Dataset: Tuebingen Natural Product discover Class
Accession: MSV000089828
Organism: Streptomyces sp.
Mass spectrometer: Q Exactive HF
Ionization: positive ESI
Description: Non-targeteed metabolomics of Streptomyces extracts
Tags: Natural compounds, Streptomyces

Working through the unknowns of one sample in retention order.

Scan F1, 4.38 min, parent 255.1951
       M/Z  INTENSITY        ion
   55.0549        246    C4H7+
   57.0341        166   C3H5O+
   57.0705        347    C4H9+
   67.0547        716    C5H7+
   69.0340        213   C4H5O+
   69.0704        734    C5H9+
   71.0497        677   C4H7O+
   79.0546        237    C6H7+
   81.0703       1000    C6H9+
   83.0496        367   C5H7O+
   83.0859        334   C6H11+
   85.0652        316   C5H9O+
   93.0702        443    C7H9+
   95.0858        959   C7H11+
   97.0651        358   C6H9O+
  107.0857        425   C8H11+
  109.1013        602   C8H13+
  111.0805        169  C7H11O+
  121.1012        451   C9H13+
  123.1168        269   C9H15+
  133.1011        232  C10H13+
  135.1167        761  C10H15+
  149.1323        213  C11H17+
  153.1272        333 C10H17O+
  201.1632        164 C15H21+ (3 H2O lost)
  209.1898        164 C14H25O+ (CH2O2 lost)
  217.1430        187
  237.1845        575 C15H25O2+ (H2O lost)
Best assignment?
Tentatively 14-methoxy-14-oxotetradecanoic acid, COC(=O)CCCCCCCCCCCCC(=O)O or a related isomer (C15H28O4, [M+H-H2O]+). (p = 0.51).
Possible structures for C15H28O4 [M+H-H2O]+ (probability): 14-methoxy-14-oxotetradecanoic acid, COC(=O)CCCCCCCCCCCCC(=O)O, p=0.37; not listed, p=0.63

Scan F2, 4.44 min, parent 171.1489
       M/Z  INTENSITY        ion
   55.0185         10
   55.0549        189    C4H7+
   57.0338         15
   57.0706         51    C4H9+
   67.0547         28
   69.0704        354    C5H9+
   71.0497         22
   71.0860         12
   72.0449        845 C3H6NO+ (C6H13N lost)
   79.0545         41 C6H7+ (C3H12N2O lost)
   81.0705         62 C6H9+ (C3H10N2O lost)
   83.0492         24
   83.0860        302 C6H11+ (C3H8N2O lost)
   85.0654         13
   89.0713       1000 C3H9N2O+ (C6H10 lost)
   93.0530         12
   93.0702         80 C7H9+ (C2H10N2O lost)
   95.0859         87 C7H11+ (C2H8N2O lost)
   97.0653         81 C6H9O+ (C3H10N2 lost)
   97.1013         39
  107.0858         89 C8H11+ (CH8N2O lost)
  109.1011         42 C8H13+ (CH6N2O lost)
  111.0804         31
  111.1170         36
  135.1167        110
  153.1272         78
  171.1490        920 C9H19N2O+ precursor
Which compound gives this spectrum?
Tentatively 3-Cyclohexyl-1,1-dimethylurea, CN(C)C(=O)NC1CCCCC1 or a related isomer (C9H18N2O, [M+H]+). (p = 0.56).
Possible structures for C9H18N2O [M+H]+ (probability): 3-Cyclohexyl-1,1-dimethylurea, CN(C)C(=O)NC1CCCCC1, p=0.34; not listed, p=0.66

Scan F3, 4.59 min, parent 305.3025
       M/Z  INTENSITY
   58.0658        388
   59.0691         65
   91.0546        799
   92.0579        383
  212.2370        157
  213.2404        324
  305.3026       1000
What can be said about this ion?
[M]+ of C21H38N; probably Benzododecinium, CCCCCCCCCCCC[N+](C)(C)Cc1ccccc1 or a near isomer. Likely class: Benzene and substituted derivatives. The selected precursor is its M+1 isotope peak. (p = 0.80)

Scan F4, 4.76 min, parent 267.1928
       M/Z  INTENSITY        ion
   55.0549        411    C4H7+
   57.0705        632    C4H9+
   67.0548        432    C5H7+
   69.0704       1000    C5H9+
   71.0861        282   C5H11+
   79.0546        107    C6H7+
   81.0704        872    C6H9+
   83.0860        675   C6H11+
   91.0545        100    C7H7+
   93.0704        205    C7H9+
   95.0859        827   C7H11+
   97.1015        444   C7H13+
  105.0703        136    C8H9+
  107.0858        168   C8H11+
  109.1014        517   C8H13+
  111.1171        180   C8H15+
  119.0857        175   C9H11+
  121.1012        193   C9H13+
  123.1170        251   C9H15+
  133.1013        238  C10H13+
  135.1170        164  C10H15+
  147.1167        186  C11H15+
  161.1326        161  C12H17+
  175.1480        128 C13H19+ (CH9NaO3 lost)
  207.2104        131
  231.2104        214
  249.2208         99
  267.1928        583 C14H28NaO3+ precursor
Which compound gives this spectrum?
Ion C14H28NaO3+, likely [M+Na]+ of C14H28O3; structure open. This ion alone may not settle the call. (p = 0.86)

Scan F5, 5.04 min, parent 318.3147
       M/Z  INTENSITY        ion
   57.0705         39
   58.0658        239   C3H8N+
   71.0862         33
   72.0813        212  C4H10N+
   85.1016         15
   91.0546       1000    C7H7+
  105.0700         33
  136.1121         93  C9H14N+
  212.2367         13
  214.2525         20
  226.2527        473 C15H32N+ (C7H8 lost)
  318.3153        949 C22H40N+ precursor
Best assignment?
Tentatively Benzalkonium, CCCCCCCCCCCCC[N+](C)(C)Cc1ccccc1 or a related isomer (C22H40N, [M]+). Likely class: Benzene and substituted derivatives. (p = 0.52).
Possible structures for C22H40N [M]+ (probability): Benzalkonium, CCCCCCCCCCCCC[N+](C)(C)Cc1ccccc1, p=0.52; benzyl-dimethyl-[(2S)-tridecan-2-yl]azanium, CCCCCCCCCCCC(C)[N+](C)(C)Cc1ccccc1, p=0.31; not listed, p=0.17

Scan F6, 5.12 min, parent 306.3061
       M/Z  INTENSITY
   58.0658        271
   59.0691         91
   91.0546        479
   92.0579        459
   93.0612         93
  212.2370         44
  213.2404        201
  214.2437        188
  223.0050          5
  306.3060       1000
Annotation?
Ion formula probably C21H38N+. The selected precursor is its M+2 isotope peak.

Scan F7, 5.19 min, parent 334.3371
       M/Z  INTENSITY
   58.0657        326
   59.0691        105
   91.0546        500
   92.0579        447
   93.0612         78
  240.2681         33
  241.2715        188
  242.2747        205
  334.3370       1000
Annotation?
Low-mass fragments fit 91.0546 C7H7+, 58.0657 C3H8N+. Formula: undetermined. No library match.

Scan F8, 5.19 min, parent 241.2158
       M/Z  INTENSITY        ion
   55.0548        338    C4H7+
   57.0705        635    C4H9+
   58.0657       1000
   59.0690        228
   67.0548        186    C5H7+
   69.0704        866    C5H9+
   71.0860        392   C5H11+
   79.0547         91    C6H7+
   81.0703        360    C6H9+
   83.0859        648   C6H11+
   85.1016        177   C6H13+
   93.0702        252    C7H9+
   95.0858        338   C7H11+
   97.0650        219   C6H9O+
   97.1014        399   C7H13+
  107.0857        240   C8H11+
  109.1013        223   C8H13+
  111.0805        150  C7H11O+
  111.1169        127   C8H15+
  121.1012        258   C9H13+
  123.1167        127   C9H15+
  125.0961        142  C8H13O+
  135.1167        341
  139.1116        150  C9H15O+
  149.1323        278
  153.1272         97 C10H17O+ (C5H12O lost)
  163.1478         90 C12H19+ (C3H10O2 lost)
  205.1948        279 C15H25+ (2 H2O lost)
Identity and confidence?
Ion formula C15H29O2+; adduct and structure open. (p = 1.00)

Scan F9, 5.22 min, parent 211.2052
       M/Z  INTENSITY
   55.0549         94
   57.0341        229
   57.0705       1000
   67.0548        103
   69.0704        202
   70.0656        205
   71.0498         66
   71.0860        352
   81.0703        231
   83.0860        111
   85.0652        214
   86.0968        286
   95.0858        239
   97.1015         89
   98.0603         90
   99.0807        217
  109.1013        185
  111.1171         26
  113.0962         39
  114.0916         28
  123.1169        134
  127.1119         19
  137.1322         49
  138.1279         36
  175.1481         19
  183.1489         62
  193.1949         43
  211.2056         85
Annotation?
Low-mass fragments fit 123.1169 C9H15+, 109.1013 C8H13+, 99.0807 C6H11O+, 97.1015 C7H13+, 95.0858 C7H11+, 85.0652 C5H9O+, 83.0860 C6H11+, 81.0703 C6H9+, 71.0860 C5H11+, 71.0498 C4H7O+, 69.0704 C5H9+, 67.0548 C5H7+, 57.0341 C3H5O+. Formula: undetermined. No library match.

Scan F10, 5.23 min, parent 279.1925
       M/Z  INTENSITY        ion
   55.0548         10    C4H7+
   57.0704         12    C4H9+
   67.0548        115    C5H7+
   69.0703         18    C5H9+
   71.0496          7   C4H7O+
   71.0859          9   C5H11+
   79.0544         15    C6H7+
   81.0703        133    C6H9+
   83.0858         13   C6H11+
   88.8671          7
   93.0707         23    C7H9+
   95.0859        110   C7H11+
   97.1012          6   C7H13+
  105.0700         10    C8H9+
  107.0856         19   C8H11+
  109.1014         41   C8H13+
  113.0959          6  C7H13O+
  121.1012         19   C9H13+
  123.1170         23   C9H15+
  133.1018          7  C10H13+
  135.1174         11  C10H15+
  137.1319         13  C10H17+
  147.1167         13  C11H15+
  149.1326         15  C11H17+
  163.1486          6  C12H19+
  173.1318         12
  261.2225          8
  279.1928       1000 C15H28NaO3+ precursor
Annotation?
Ion formula probably C15H28NaO3+. (p = 0.55)

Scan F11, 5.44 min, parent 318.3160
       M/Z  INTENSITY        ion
   58.0658         13
   91.0546       1000    C7H7+
  226.2527        131 C15H32N+ (C7H8 lost)
  318.3150        581 C22H40N+ precursor
Annotation?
[M]+ of C22H40N; probably Benzalkonium, CCCCCCCCCCCCC[N+](C)(C)Cc1ccccc1 or a near isomer. Likely class: Benzene and substituted derivatives. (p = 0.79).
Possible structures for C22H40N [M]+ (probability): Benzalkonium, CCCCCCCCCCCCC[N+](C)(C)Cc1ccccc1, p=0.79; not listed, p=0.21

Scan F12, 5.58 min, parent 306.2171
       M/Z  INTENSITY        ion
   57.0341         26
   57.0705        499    C4H9+
   71.0860        515   C5H11+
  120.0556        563  C6H6N3+
  146.0712         28
  176.0816       1000 C9H10N3O+
  194.0921        747 C9H12N3O2+
  306.2169         19 C17H28N3O2+ precursor
Identity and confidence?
Ion C17H28N3O2+, likely [M+H]+ of C17H27N3O2; structure open. This scan alone may not settle the call. (p = 0.89).
Possible structures for C17H27N3O2 [M+H]+ (probability): CCCCC(CC)COCC(O)Cn1nnc2ccccc21 (in silico), p=0.12; not listed, p=0.88

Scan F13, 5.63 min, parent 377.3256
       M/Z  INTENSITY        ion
   55.0550         19
   57.0705       1000    C4H9+
   69.0705         54    C5H9+
   71.0860        718   C5H11+
   73.0651         12
   74.0969         11
   83.0861         35
   85.1016        420   C6H13+
   89.0601        554
   97.1014         16
   99.1168         40   C7H15+
  107.0704         37
  113.1326         18
  127.1485         18
  133.0859        190
  151.0965         24
  177.1125         30
  195.1225        109 C8H19O5+
  221.8055         20
Best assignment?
Tentatively 2-[2-[2-(2-tridecoxyethoxy)ethoxy]ethoxy]ethanol, CCCCCCCCCCCCCOCCOCCOCCOCCO or a related isomer (C21H44O5, [M+H]+). (p = 0.57).
Possible structures for C21H44O5 [M+H]+ (probability): 2-[2-[2-(2-tridecoxyethoxy)ethoxy]ethoxy]ethanol, CCCCCCCCCCCCCOCCOCCOCCOCCO, p=0.57; not listed, p=0.43

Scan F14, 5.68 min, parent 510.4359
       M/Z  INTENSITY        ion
   55.0547         22
   57.0705        551    C4H9+
   58.0738         50
   69.0703         54    C5H9+
   71.0860        485   C5H11+
   72.0893         54
   73.0653         34
   74.0966         24
   81.0700         21
   83.0859         31
   85.1016        271   C6H13+
   86.1049         55
   87.0443         38
   89.0600       1000
   90.0632         87
   97.1016         18
   99.1169         50   C7H15+
  107.0701         24
  111.1167         27
  113.1322         30
  117.0909         31
  125.1328         18
  127.1483         18
  133.0858        443
  134.0889         48
  177.1116        118
  283.1743         71
  465.3751         39
Identity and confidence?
Tentatively CCCCCCCCCCCCCCCOCCOCCOCCOCCOCCOCCO or a related isomer (C27H56O7, [M+NH4]+). Likely class: Organooxygen compounds. (p = 0.63).
Possible structures for C27H56O7 [M+NH4]+ (probability): CCCCCCCCCCCCCCCOCCOCCOCCOCCOCCOCCO, p=0.63; not listed, p=0.37

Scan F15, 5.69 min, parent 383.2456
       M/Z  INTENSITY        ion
   57.0705        251    C4H9+
   67.0548         41    C5H7+
   71.0861        222   C5H11+
   81.0705         11
   85.1015        105   C6H13+
   89.0601        512  C4H9O2+
  107.0705       1000 C4H11O3+
  109.1014         39
  124.9908         19
  142.9386         16
  218.1825         45
  303.3348         11
Best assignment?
Tentatively 2-(2-tetradecoxyethoxy)ethyl hydrogen sulfate, CCCCCCCCCCCCCCOCCOCCOS(=O)(=O)O or a related isomer (C18H38O6S, [M+H]+). Likely class: Organic sulfuric acids and derivatives. (p = 0.66).
Possible structures for C18H38O6S [M+H]+ (probability): 2-(2-tetradecoxyethoxy)ethyl hydrogen sulfate, CCCCCCCCCCCCCCOCCOCCOS(=O)(=O)O, p=0.66; not listed, p=0.34

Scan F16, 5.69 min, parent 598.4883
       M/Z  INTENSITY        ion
   55.0548         25
   57.0705        472    C4H9+
   58.0739         49
   69.0704         56    C5H9+
   71.0861        381   C5H11+
   73.0652        101   C4H9O+
   74.0969         35
   78.9047         26
   83.0857         27
   85.1016        232   C6H13+
   86.1053         27
   87.0444         61  C4H7O2+
   89.0601       1000
   90.0637         65
   97.1012         27
   99.1170         43   C7H15+
  111.1175         29
  113.1330         31
  117.0911         49 C6H13O2+
  127.1482         24
  133.0859        446
  134.0897         29
  177.1117        128
  213.0706         25
  224.7784         30
  289.9412         24
  413.2892         57
  598.4913         49 C31H68NO9+ precursor
What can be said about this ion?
Tentatively CCCCCCCCCCCCCCCOCCOCCOCCOCCOCCOCCOCCOCCO or a related isomer (C31H64O9, [M+NH4]+). Likely class: Organooxygen compounds. (p = 0.63).
Possible structures for C31H64O9 [M+NH4]+ (probability): CCCCCCCCCCCCCCCOCCOCCOCCOCCOCCOCCOCCOCCO, p=0.63; not listed, p=0.37

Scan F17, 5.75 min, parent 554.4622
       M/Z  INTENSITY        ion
   57.0705        396    C4H9+
   58.0738         33
   69.0704         35
   71.0861        378   C5H11+
   72.0893         34
   73.0653         65   C4H9O+
   83.0859         22
   85.1016        233   C6H13+
   86.1050         27
   87.0445         46  C4H7O2+
   89.0601       1000
   90.0634         72
   97.1015         19
   99.1170         39
  107.0706         20
  111.1171         18
  113.1331         22
  117.0912         33
  127.1484         19
  131.0707         14
  133.0859        449
  134.0893         48
  177.1118        101
  183.2110         30
  221.1381         13
  239.1492         12
  327.2010         29
  509.4027         20
What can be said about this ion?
Tentatively CCCCCCCCCCCCCCCOCCOCCOCCOCCOCCOCCOCCO or a related isomer (C29H60O8, [M+NH4]+). Likely class: Organooxygen compounds. (p = 0.64).
Possible structures for C29H60O8 [M+NH4]+ (probability): CCCCCCCCCCCCCCCOCCOCCOCCOCCOCCOCCOCCO, p=0.64; not listed, p=0.36

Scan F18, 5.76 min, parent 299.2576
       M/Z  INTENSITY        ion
   55.0549        145    C4H7+
   57.0341        282   C3H5O+
   57.0705       1000    C4H9+
   67.0548        210    C5H7+
   69.0704        399    C5H9+
   71.0861        770   C5H11+
   79.0547         37
   81.0704        422    C6H9+
   83.0860        348   C6H11+
   85.0653         40   C5H9O+
   85.1016        351   C6H13+
   89.0601         40
   93.0703         35
   95.0859        444   C7H11+
   97.1015        258   C7H13+
  107.0856         42   C8H11+
  109.1014        256   C8H13+
  111.1172         91   C8H15+
  121.1010         55   C9H13+
  123.1168        184   C9H15+
  125.1325         43   C9H17+
  137.1326         41  C10H17+
  141.1274         87  C9H17O+
  151.1478         32
  224.7827         49
  243.2324         67 C15H31O2+ (C3H4O lost)
  285.0280         36
  299.2579        580 C18H35O3+ precursor
Best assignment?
Probably MG 15:0, C18H36O4, as [M+H-H2O]+. (p = 0.81)

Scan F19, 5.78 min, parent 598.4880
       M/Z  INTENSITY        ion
   57.0705        335    C4H9+
   58.0739         14
   69.0702         32
   71.0861        265   C5H11+
   72.0893         21
   73.0653         84   C4H9O+
   74.0967         17
   83.0857         18
   85.1016        202   C6H13+
   86.1046         15
   87.0447         52  C4H7O2+
   89.0601       1000
   90.0632         56
   97.1013         23
   99.1169         24
  100.0757         19
  107.0705         44 C4H11O3+
  111.1164         20
  113.1325         30
  117.0909         42 C6H13O2+
  127.1473         14
  130.0852         20
  133.0860        432
  134.0887         24
  177.1120         98
  183.2103         30
  271.2612         13
  371.2254         20
Which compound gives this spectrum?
Tentatively CCCCCCCCCCCCCCCOCCOCCOCCOCCOCCOCCOCCOCCO or a related isomer (C31H64O9, [M+NH4]+). Likely class: Organooxygen compounds. (p = 0.64).
Possible structures for C31H64O9 [M+NH4]+ (probability): CCCCCCCCCCCCCCCOCCOCCOCCOCCOCCOCCOCCOCCO, p=0.64; not listed, p=0.36
